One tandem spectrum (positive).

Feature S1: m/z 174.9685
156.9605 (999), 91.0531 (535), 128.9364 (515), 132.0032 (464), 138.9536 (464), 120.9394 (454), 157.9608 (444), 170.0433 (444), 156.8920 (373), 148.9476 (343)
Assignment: Reads as inorganic or metal-containing ion. This scan alone may not settle the call. Estimated probability 0.67. RT = 44 s

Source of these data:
Mass spectrometer: maXis
Study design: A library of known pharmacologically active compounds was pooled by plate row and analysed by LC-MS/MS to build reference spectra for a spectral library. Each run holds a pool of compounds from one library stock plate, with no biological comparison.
Preparation in this study: Stock compounds (10 mM DMSO) pooled per row into methanol, diluted to 10 µM; Kinetex C18 column, 7 min water-acetonitrile gradient with 0.1% formic acid; Bruker maXis qTOF, positive ESI, data-dependent MS/MS.
Dose: 10 µM
Run type: standard
Extract: methanol
Title: NIH Pharmacologically Active Library
